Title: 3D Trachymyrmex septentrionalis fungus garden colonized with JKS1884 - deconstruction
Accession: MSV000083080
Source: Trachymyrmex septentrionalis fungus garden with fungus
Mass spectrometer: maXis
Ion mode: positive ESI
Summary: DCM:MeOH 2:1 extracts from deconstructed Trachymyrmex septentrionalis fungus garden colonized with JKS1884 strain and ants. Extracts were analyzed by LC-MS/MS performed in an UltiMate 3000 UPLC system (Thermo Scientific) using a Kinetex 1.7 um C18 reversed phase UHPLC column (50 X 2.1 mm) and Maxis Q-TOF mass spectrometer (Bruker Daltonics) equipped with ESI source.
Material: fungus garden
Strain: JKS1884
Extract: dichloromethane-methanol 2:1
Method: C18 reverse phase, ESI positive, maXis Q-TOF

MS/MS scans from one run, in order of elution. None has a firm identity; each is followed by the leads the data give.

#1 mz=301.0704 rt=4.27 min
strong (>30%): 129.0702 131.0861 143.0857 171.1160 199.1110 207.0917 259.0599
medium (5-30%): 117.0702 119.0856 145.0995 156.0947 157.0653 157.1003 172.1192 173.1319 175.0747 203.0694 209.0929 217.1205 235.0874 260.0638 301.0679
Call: Composition C16H13O6+; not identified further.

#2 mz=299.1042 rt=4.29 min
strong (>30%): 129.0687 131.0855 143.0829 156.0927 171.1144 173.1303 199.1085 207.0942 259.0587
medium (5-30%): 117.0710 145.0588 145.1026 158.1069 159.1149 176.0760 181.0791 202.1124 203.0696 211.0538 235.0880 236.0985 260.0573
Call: Composition C15H20ClO4+; not identified further. This ion alone may not settle the call. Some main peaks are unassigned, so the spectrum may be mixed.

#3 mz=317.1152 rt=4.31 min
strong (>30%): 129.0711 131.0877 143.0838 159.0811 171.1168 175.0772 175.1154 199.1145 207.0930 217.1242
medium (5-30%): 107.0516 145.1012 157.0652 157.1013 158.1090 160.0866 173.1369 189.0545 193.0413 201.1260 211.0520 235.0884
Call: [M+H]+ of C15H21ClO5; best candidate, uncertain: Heptelidic acid chlorohydrin, CC(C)C1CCC(O)(CCl)C2C(=O)OCC(C(=O)O)=CC12.
